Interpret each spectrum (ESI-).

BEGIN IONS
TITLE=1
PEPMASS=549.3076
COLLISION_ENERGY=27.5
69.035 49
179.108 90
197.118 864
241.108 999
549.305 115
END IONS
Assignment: Ranked ion formulas (unconfirmed): C30H45O9- (score 0.71, explains 86%). The first would be C30H46O9 as [M-H]-. If C30H45O9-: fragment formulas: 241.108 C12H17O5-, 197.118 C11H17O3-, 179.108 C11H15O2-, 69.035 C4H5O-.

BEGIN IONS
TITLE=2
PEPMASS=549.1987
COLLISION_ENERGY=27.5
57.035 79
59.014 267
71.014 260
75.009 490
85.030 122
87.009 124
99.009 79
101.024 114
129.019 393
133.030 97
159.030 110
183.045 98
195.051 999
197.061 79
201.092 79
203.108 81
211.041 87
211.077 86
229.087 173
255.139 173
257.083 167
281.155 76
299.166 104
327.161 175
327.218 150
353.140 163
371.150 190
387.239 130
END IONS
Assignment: Ranked ion formulas (unconfirmed): C27H33O12- (score 0.71, explains 92%); C28H29N4O8- (score 0.13, explains 92%). The first would be C27H34O12 as [M-H]-. If C27H33O12-: assigned ions: 371.150 C21H23O6-, 353.140 C21H21O5-, 327.161 C20H23O4-, 299.166 C19H23O3-, 281.155 C19H21O2-, 257.083 C15H13O4-, 255.139 C17H19O2-, 229.087 C14H13O3-, 211.077 C14H11O2-, 211.041 C13H7O3-, 203.108 C13H15O2-, 201.092 C13H13O2-, 197.061 C13H9O2-, 195.051 C6H11O7-, 183.045 C12H7O2-, 159.030 C6H7O5-, 133.030 C8H5O2-, 129.019 C5H5O4-, 101.024 C4H5O3-, 99.009 C4H3O3-, 87.009 C3H3O3-, 85.030 C4H5O2-, 75.009 C2H3O3-, 71.014 C3H3O2-, 59.014 C2H3O2-, 57.035 C3H5O-.

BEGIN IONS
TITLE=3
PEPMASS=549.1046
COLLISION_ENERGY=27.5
121.030 999 C7H5O2-
165.019 330 C8H5O4-
549.104 201 C28H21O12- precursor
END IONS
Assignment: [M-H]- of C28H22O12; a weak lead is O=C(O)c1ccc(C(=O)OCCOC(=O)c2ccc(C(=O)OCCOC(=O)c3ccc(C(=O)O)cc3)cc2)cc1 or something close to it. Confidence 0.50.
Candidates for C28H22O12 [M-H]-, with the chance of each: O=C(O)c1ccc(C(=O)OCCOC(=O)c2ccc(C(=O)OCCOC(=O)c3ccc(C(=O)O)cc3)cc2)cc1: 0.38; none of these: 0.62

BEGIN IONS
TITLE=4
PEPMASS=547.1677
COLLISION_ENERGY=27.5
59.014 220 C2H3O2-
96.960 41
117.035 112 C8H5O-
119.050 343 C8H7O-
145.030 999 C9H5O2-
163.040 356 C9H7O3-
205.051 50 C11H9O4-
325.093 392 C15H17O8-
END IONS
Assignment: [M+CH3COO]- of C21H28O13; a weak lead is O=C(C=Cc1ccc(O)cc1)OCC1OC(O)C(OC2OC(CO)C(O)C(O)C2O)C(O)C1O or something close to it. Confidence 0.61.
Candidates for C21H28O13 [M+CH3COO]-, with the chance of each: O=C(C=Cc1ccc(O)cc1)OCC1OC(OC2(CO)OC(CO)C(O)C2O)C(O)C(O)C1O: 0.06; O=C(C=Cc1ccc(O)cc1)OCC1OC(O)C(OC2OC(CO)C(O)C(O)C2O)C(O)C1O: 0.06; none of these: 0.88

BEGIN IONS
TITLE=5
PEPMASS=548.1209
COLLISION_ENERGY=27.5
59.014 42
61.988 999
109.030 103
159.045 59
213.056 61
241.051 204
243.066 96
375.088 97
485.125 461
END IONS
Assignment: Ranked ion formulas (unconfirmed): C28H22NO11- (score 0.40, explains 90%). Low-mass fragments fit 109.030 C6H5O2-.

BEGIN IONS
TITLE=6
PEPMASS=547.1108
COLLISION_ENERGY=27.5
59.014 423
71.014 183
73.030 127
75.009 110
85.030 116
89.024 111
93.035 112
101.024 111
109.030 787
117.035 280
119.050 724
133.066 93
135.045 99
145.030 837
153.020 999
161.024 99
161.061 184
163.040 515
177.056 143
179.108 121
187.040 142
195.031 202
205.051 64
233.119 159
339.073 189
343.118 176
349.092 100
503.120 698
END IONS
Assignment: Ranked ion formulas (unconfirmed): C25H23O14- (score 0.45, explains 96%). Losses from the precursor: CO2 to 503.120. Low-mass fragments fit 109.030 C6H5O2-, 101.024 C4H5O3-, 93.035 C6H5O-, 89.024 C3H5O3-, 85.030 C4H5O2-, 75.009 C2H3O3-, 73.030 C3H5O2-, 71.014 C3H3O2-, 59.014 C2H3O2-.

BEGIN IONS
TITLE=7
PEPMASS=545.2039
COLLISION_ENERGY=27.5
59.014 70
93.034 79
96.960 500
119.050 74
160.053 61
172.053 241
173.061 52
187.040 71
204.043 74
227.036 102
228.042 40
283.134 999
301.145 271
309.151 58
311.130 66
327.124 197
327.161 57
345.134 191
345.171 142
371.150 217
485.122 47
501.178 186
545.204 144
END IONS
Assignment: Ranked ion formulas (unconfirmed): C29H37O6S2- (score 0.10, explains 100%). Low-mass fragments fit 93.034 C6H5O-, 59.014 C2H3O2-.

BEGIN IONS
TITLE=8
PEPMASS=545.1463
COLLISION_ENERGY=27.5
109.030 356 C6H5O2-
135.045 117 C8H7O2-
213.057 67 C13H9O3-
229.050 65 C13H9O4-
240.044 54
241.051 243 C14H9O4-
243.067 79 C14H11O4-
253.051 66 C15H9O4-
291.067 54 C18H11O4-
305.082 47 C19H13O4-
307.097 43 C19H15O4-
333.076 42 C20H13O5-
357.078 73 C22H13O5-
375.089 233 C22H15O6-
485.125 999 C28H21O8- (C2H4O2 lost)
END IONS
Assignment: Best ion formula, uncertain: C30H25O10-. Confidence 0.80.

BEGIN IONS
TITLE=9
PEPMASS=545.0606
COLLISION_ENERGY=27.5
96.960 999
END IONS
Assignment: Reads as inorganic or metal-containing ion. Confidence 0.80.

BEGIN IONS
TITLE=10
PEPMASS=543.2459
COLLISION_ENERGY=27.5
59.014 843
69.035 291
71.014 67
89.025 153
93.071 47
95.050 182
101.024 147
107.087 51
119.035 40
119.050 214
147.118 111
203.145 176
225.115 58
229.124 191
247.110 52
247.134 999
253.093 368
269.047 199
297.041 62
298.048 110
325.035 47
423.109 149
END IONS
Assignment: Ranked ion formulas (unconfirmed): C27H35N4O8- (score 0.23, explains 93%). Low-mass fragments fit 147.118 C11H15-, 107.087 C8H11-, 101.024 C4H5O3-, 95.050 C6H7O-, 89.025 C3H5O3-, 71.014 C3H3O2-, 69.035 C4H5O-, 59.014 C2H3O2-. Often a marker: 89.025 (lactate); isomers are possible.

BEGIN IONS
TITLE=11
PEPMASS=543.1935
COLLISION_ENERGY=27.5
57.035 915 C3H5O-
59.014 840 C2H3O2-
71.014 111 C3H3O2-
78.959 44
89.025 97 C3H5O3-
96.960 285
99.045 999 C5H7O2-
101.024 187 C4H5O3-
121.051 84 C4H9O4-
125.024 163 C6H5O3-
163.062 102 C6H11O5-
265.093 785 C10H17O8-
END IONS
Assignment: Best ion formula, uncertain: C21H35O16-. Confidence 0.83.

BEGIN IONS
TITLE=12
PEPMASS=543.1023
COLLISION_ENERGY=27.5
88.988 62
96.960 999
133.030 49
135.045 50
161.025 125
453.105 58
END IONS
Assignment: Ranked ion formulas (unconfirmed): C19H27O16S- (score 0.58, explains 91%); C32H19N2O5S- (score 0.41, explains 93%). If C19H27O16S-: fragment formulas: 161.025 C9H5O3-, 135.045 C8H7O2-, 133.030 C8H5O2-, 96.960 HO4S-, 88.988 C2HO4-.

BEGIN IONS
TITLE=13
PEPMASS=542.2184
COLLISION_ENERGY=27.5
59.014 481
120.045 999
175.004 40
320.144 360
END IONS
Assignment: Ranked ion formulas (unconfirmed): C32H32NO7- (score 0.90, explains 96%). The first would be C32H33NO7 as [M-H]-. If C32H32NO7-: fragments: 320.144 C24H18N-, 120.045 C7H6NO-, 59.014 C2H3O2-.

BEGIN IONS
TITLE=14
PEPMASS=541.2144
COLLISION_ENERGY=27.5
55.019 104 C3H3O-
57.035 54 C3H5O-
59.014 550 C2H3O2-
71.014 752 C3H3O2-
71.050 61 C4H7O-
73.029 284 C3H5O2-
83.014 129 C4H3O2-
85.030 448 C4H5O2-
89.024 155 C3H5O3-
95.014 99 C5H3O2-
96.960 62
97.029 48 C5H5O2-
99.009 79 C4H3O3-
101.024 506 C4H5O3-
113.024 320 C5H5O3-
115.040 549 C5H7O3-
119.035 68 C4H7O4-
159.030 59 C6H7O5-
161.045 251 C6H9O5-
233.104 150 C10H17O6-
277.093 999 C11H17O8-
END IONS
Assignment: Likely formula C21H36O13 ([M+HCOO]-, ion C22H37O15-). Confidence 0.85.

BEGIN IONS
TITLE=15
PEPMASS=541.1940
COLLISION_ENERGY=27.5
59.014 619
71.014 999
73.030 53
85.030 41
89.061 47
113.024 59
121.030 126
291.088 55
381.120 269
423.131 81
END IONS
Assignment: Ranked ion formulas (unconfirmed): C25H33O13- (score 0.46, explains 98%); C26H29N4O9- (score 0.21, explains 98%). Low-mass fragments fit 113.024 C5H5O3-, 73.030 C3H5O2-, 71.014 C3H3O2-, 59.014 C2H3O2-.

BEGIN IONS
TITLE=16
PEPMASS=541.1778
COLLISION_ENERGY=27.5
57.035 961 C3H5O-
59.014 790 C2H3O2-
71.014 52 C3H3O2-
78.959 116
87.009 68 C3H3O3-
89.025 76 C3H5O3-
96.960 435
96.969 192
99.045 999 C5H7O2-
101.024 234 C4H5O3-
121.051 111 C4H9O4-
125.024 222 C6H5O3-
163.062 76 C6H11O5-
265.093 798 C10H17O8-
END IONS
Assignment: Best ion formula, uncertain: C21H33O16-. Confidence 0.70.

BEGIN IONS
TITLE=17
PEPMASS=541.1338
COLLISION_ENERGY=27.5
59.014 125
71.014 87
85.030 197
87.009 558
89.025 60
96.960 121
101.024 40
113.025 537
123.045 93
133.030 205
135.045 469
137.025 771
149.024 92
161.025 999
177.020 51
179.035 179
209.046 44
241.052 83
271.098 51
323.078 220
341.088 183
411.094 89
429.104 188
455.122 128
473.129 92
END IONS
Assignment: Low-mass fragments fit 123.045 C7H7O2-, 113.025 C5H5O3-, 89.025 C3H5O3-, 87.009 C3H3O3-, 85.030 C4H5O2-, 71.014 C3H3O2-, 59.014 C2H3O2-. Often a marker: 113.025 (hexuronic acid or hexose fragment); isomers are possible.

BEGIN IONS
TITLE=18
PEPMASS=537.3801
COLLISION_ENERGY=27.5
59.014 999 C2H3O2-
116.928 102
162.069 293 C10H10O2-•
177.092 279 C11H13O2-
477.361 98
END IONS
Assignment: Best ion formula, uncertain: C31H53O7-. Confidence 0.54.

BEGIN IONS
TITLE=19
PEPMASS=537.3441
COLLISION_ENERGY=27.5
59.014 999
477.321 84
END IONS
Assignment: Ranked ion formulas (unconfirmed): C30H49O8- (score 0.62, explains 87%). If C30H49O8-: peaks explained: 477.321 C28H45O6-, 59.014 C2H3O2-.

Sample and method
Organism listed for the study: Alsophila spinulosa
MS platform: Q Exactive
Project: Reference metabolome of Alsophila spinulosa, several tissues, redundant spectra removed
